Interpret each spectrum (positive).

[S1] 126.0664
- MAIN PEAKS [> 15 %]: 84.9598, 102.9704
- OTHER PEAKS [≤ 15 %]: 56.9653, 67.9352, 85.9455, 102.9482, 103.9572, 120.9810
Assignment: Likely formula C5H7N3O ([M+H]+, ion C5H8N3O+). Much of the strong signal is not assigned to this ion. Eluted at 0.1 min.

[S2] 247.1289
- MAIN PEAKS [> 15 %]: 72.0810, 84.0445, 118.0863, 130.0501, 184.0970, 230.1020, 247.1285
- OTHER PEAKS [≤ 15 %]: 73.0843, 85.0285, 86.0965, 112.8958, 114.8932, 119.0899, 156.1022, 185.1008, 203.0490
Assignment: [M+H]+ of C10H18N2O5; best candidate, uncertain: gamma-glutamylvaline, CC(C)C(NC(=O)CCC(N)C(=O)O)C(=O)O. Eluted at 0.5 min.
Assigned peaks: m/z 72.0810 C4H10N+; m/z 84.0445 C4H6NO+; m/z 85.0285 C4H5O2+; m/z 118.0863 C5H12NO2+; m/z 130.0501 C5H8NO3+; m/z 156.1022 C8H14NO2+; m/z 184.0970 C9H14NO3+; m/z 230.1020 C10H16NO5+; m/z 247.1285 C10H19N2O5+ (precursor)
Candidates for C10H18N2O5 [M+H]+, with the chance of each: gamma-glutamylvaline, CC(C)C(NC(=O)CCC(N)C(=O)O)C(=O)O, p=0.69; 2-amino-5-[[(1S)-1-carboxybutyl]amino]-5-oxopentanoic acid, CCCC(NC(=O)CCC(N)C(=O)O)C(=O)O, p=0.04; none of these, p=0.27

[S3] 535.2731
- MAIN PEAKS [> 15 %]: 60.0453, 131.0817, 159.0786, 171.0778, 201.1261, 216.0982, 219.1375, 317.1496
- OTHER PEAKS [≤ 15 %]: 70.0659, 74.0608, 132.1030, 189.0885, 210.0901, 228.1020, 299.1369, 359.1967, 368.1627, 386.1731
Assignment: Small ions: 132.1030 C6H14NO2+, 74.0608 C3H8NO+, 70.0659 C4H8N+, 60.0453 C2H6NO+. No confident formula. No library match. Eluted at 1.4 min.

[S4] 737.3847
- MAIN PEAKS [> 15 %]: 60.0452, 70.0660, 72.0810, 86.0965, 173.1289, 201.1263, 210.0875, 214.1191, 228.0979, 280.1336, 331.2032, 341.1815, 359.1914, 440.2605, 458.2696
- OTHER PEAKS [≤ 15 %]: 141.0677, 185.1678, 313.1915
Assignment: Small ions: 86.0965 C5H12N+, 72.0810 C4H10N+, 70.0660 C4H8N+, 60.0452 C2H6NO+. No confident formula. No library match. Eluted at 2.0 min.

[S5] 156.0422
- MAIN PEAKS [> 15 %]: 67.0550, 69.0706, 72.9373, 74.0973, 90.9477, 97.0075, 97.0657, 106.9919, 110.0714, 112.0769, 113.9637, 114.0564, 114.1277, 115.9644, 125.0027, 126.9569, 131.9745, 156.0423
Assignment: No confident formula. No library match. Eluted at 2.4 min.

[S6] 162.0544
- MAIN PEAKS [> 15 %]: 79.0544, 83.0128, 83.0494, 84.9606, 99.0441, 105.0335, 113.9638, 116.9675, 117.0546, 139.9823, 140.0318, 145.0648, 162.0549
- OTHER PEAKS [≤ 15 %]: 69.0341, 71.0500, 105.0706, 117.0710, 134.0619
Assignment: Ion formula C9H8NO2+; adduct and structure open. May be an in-source fragment. Eluted at 2.7 min.

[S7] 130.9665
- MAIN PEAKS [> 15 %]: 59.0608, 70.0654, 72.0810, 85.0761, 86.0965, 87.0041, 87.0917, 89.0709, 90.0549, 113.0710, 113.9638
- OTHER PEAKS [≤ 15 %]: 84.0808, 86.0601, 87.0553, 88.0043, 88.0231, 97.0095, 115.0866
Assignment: No confident formula. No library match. Eluted at 3.0 min.

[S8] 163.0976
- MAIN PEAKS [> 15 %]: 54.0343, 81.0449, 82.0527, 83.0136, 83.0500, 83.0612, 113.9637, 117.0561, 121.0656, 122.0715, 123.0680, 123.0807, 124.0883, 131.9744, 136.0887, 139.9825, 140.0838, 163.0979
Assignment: Ion formula C8H11N4+; adduct and structure open. Eluted at 3.1 min.

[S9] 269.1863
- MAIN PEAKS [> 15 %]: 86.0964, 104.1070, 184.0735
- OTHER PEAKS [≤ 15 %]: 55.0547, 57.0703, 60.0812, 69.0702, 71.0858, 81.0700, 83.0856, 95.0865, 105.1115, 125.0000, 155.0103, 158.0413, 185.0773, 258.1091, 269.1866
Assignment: Small ions: 104.1070 C5H14NO+, 86.0964 C5H12N+, 83.0856 C6H11+, 71.0858 C5H11+, 69.0702 C5H9+, 60.0812 C3H10N+, 57.0703 C4H9+. No confident formula. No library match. Eluted at 3.7 min.

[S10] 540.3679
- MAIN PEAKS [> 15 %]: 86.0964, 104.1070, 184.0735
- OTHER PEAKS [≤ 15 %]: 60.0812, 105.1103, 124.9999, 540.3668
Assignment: Likely formula C26H54NO8P ([M+H]+, ion C26H55NO8P+). Eluted at 3.8 min.
Assigned peaks: m/z 86.0964 C5H12N+; m/z 104.1070 C5H14NO+; m/z 124.9999 C2H6O4P+; m/z 184.0735 C5H15NO4P+; m/z 540.3668 C26H55NO8P+ (precursor)

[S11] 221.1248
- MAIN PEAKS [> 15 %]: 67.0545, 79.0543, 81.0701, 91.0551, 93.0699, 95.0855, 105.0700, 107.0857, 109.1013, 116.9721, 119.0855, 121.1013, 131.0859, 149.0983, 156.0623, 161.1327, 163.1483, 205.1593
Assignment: Small ions: 161.1327 C12H17+, 121.1013 C9H13+, 109.1013 C8H13+, 107.0857 C8H11+, 95.0855 C7H11+, 93.0699 C7H9+, 81.0701 C6H9+, 79.0543 C6H7+, 67.0545 C5H7+. No confident formula. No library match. Eluted at 4.0 min.

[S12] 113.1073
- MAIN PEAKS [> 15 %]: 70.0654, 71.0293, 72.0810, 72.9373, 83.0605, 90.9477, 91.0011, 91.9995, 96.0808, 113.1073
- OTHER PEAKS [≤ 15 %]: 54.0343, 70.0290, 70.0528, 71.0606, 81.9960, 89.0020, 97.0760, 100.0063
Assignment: Likely formula C6H12N2 ([M+H]+, ion C6H13N2+). Eluted at 4.3 min.

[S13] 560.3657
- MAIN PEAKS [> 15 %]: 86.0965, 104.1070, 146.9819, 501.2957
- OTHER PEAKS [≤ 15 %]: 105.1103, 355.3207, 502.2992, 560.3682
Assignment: A weak lead: LPC 19:0, C27H56NO7P, [M+Na]+. Eluted at 4.4 min.
Assigned peaks: m/z 86.0965 C5H12N+; m/z 104.1070 C5H14NO+; m/z 146.9819 C2H5NaO4P+; m/z 355.3207 C22H43O3+; m/z 501.2957 C24H47NaO7P+; m/z 560.3682 C27H56NNaO7P+ (precursor)

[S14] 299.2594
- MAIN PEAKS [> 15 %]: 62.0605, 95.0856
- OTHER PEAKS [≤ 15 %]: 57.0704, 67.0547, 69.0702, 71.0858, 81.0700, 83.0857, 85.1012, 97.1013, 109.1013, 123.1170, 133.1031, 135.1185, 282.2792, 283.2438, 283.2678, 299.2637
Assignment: Ion formula C18H35O3+; adduct and structure open. Much of the strong signal is not assigned to this ion. Eluted at 4.6 min.

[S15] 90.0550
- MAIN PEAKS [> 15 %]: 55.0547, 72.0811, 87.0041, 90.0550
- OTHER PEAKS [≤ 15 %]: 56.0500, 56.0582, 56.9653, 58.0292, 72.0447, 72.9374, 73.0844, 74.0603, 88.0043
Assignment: Tentative composition C3H8NO2+. This spectrum alone may not be enough to confirm it. Much of the strong signal is not assigned to this ion. Eluted at 4.9 min.

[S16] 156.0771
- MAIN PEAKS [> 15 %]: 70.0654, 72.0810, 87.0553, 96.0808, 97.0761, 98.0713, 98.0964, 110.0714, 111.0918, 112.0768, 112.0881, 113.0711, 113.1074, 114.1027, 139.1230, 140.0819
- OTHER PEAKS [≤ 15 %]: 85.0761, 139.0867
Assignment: [M+H]+ of C6H9N3O2; best candidate, uncertain: histidine, NC(Cc1c[nH]cn1)C(=O)O. Eluted at 5.0 min.

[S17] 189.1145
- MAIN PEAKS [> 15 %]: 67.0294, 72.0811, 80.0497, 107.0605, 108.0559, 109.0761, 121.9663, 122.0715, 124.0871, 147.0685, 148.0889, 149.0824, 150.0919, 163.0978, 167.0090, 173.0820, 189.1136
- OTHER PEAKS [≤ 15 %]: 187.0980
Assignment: Ion formula C10H13N4+; adduct and structure open. A better scan would help confirm this. Eluted at 5.2 min.
Assigned peaks: m/z 67.0294 C3H3N2+; m/z 72.0811 C4H10N+; m/z 80.0497 C5H6N+; m/z 107.0605 C6H7N2+; m/z 108.0559 C5H6N3+; m/z 109.0761 C6H9N2+; m/z 122.0715 C6H8N3+; m/z 124.0871 C6H10N3+; m/z 149.0824 C7H9N4+; m/z 163.0978 C8H11N4+; m/z 173.0820 C9H9N4+; m/z 189.1136 C10H13N4+ (precursor)

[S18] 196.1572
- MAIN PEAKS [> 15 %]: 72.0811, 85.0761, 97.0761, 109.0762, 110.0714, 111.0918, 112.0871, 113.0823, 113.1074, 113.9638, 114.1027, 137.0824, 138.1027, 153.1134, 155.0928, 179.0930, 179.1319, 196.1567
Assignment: Tentative composition C9H18N5+. Eluted at 5.3 min.
Assigned peaks: m/z 72.0811 C4H10N+; m/z 85.0761 C4H9N2+; m/z 97.0761 C5H9N2+; m/z 109.0762 C6H9N2+; m/z 110.0714 C5H8N3+; m/z 111.0918 C6H11N2+; m/z 112.0871 C5H10N3+; m/z 113.0823 C4H9N4+; m/z 113.1074 C6H13N2+; m/z 114.1027 C5H12N3+; m/z 137.0824 C6H9N4+; m/z 138.1027 C7H12N3+; m/z 153.1134 C7H13N4+; m/z 196.1567 C9H18N5+ (precursor)

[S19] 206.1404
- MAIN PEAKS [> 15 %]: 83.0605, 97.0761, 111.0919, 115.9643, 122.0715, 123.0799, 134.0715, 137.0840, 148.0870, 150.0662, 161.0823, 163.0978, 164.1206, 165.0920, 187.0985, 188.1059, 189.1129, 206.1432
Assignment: Tentative composition C10H16N5+. Another ion of the same compound would help confirm this. Eluted at 5.5 min.
Assigned peaks: m/z 83.0605 C4H7N2+; m/z 97.0761 C5H9N2+; m/z 111.0919 C6H11N2+; m/z 122.0715 C6H8N3+; m/z 123.0799 C6H9N3+•; m/z 134.0715 C7H8N3+; m/z 148.0870 C8H10N3+; m/z 161.0823 C8H9N4+; m/z 163.0978 C8H11N4+; m/z 188.1059 C10H12N4+•; m/z 189.1129 C10H13N4+

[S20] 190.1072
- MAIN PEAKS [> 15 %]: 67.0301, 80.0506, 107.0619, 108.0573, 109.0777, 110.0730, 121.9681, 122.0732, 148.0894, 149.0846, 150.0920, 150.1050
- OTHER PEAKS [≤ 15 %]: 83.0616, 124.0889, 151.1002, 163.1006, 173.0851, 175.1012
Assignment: Tentative composition C9H12N5+. A better scan would help confirm this. Much of the strong signal is not assigned to this ion. Eluted at 5.5 min.

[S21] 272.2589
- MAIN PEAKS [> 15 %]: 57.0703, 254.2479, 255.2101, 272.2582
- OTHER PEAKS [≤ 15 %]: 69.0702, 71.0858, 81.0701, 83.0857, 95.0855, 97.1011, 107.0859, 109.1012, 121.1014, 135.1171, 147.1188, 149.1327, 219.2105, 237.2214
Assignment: Ion formula C16H34NO2+; adduct and structure open. Eluted at 5.6 min.
Assigned peaks: m/z 57.0703 C4H9+; m/z 69.0702 C5H9+; m/z 71.0858 C5H11+; m/z 81.0701 C6H9+; m/z 83.0857 C6H11+; m/z 95.0855 C7H11+; m/z 97.1011 C7H13+; m/z 107.0859 C8H11+; m/z 109.1012 C8H13+; m/z 121.1014 C9H13+; m/z 135.1171 C10H15+; m/z 149.1327 C11H17+; m/z 219.2105 C16H27+; m/z 237.2214 C16H29O+; m/z 254.2479 C16H32NO+; m/z 272.2582 C16H34NO2+ (precursor)
Candidates for C16H33NO2 [M+H]+, with the chance of each: 16-aminohexadecanoic acid, NCCCCCCCCCCCCCCCC(=O)O, p=0.39; none of these, p=0.61

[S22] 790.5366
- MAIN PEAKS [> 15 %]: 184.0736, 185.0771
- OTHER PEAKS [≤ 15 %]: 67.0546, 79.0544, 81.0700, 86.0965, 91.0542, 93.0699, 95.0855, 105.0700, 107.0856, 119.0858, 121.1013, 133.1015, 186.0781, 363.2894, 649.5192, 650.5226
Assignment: Tentative composition C45H77NO8P+. Eluted at 6.1 min.
Assigned peaks: m/z 67.0546 C5H7+; m/z 79.0544 C6H7+; m/z 81.0700 C6H9+; m/z 86.0965 C5H12N+; m/z 91.0542 C7H7+; m/z 93.0699 C7H9+; m/z 95.0855 C7H11+; m/z 105.0700 C8H9+; m/z 107.0856 C8H11+; m/z 119.0858 C9H11+; m/z 121.1013 C9H13+; m/z 133.1015 C10H13+; m/z 184.0736 C5H15NO4P+; m/z 363.2894 C23H39O3+; m/z 649.5192 C43H69O4+

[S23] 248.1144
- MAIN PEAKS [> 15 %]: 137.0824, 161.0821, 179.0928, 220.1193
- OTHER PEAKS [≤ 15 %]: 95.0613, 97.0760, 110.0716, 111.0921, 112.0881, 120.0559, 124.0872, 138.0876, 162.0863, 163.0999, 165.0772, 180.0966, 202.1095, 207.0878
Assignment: Tentative composition C11H14N5O2+. Eluted at 7.5 min.
Assigned peaks: m/z 95.0613 C5H7N2+; m/z 97.0760 C5H9N2+; m/z 110.0716 C5H8N3+; m/z 111.0921 C6H11N2+; m/z 120.0559 C6H6N3+; m/z 124.0872 C6H10N3+; m/z 137.0824 C6H9N4+; m/z 161.0821 C8H9N4+; m/z 165.0772 C7H9N4O+; m/z 179.0928 C8H11N4O+; m/z 202.1095 C10H12N5+; m/z 207.0878 C9H11N4O2+; m/z 220.1193 C10H14N5O+

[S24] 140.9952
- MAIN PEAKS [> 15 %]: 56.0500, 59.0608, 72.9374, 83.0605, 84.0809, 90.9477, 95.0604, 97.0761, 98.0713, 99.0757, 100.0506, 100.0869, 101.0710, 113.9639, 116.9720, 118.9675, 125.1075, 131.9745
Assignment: No confident formula. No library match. Eluted at 7.7 min.

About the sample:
Organism or sample type: Mus musculus
Instrument: Q-Exactive
Preparation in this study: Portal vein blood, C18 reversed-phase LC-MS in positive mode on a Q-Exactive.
This injection: material: portal vein blood; genotype: LDLR knockout; medium: high-fat diet; method: C18 reversed-phase, positive mode, Q-Exactive
Title: Mouse Blood Metabolites
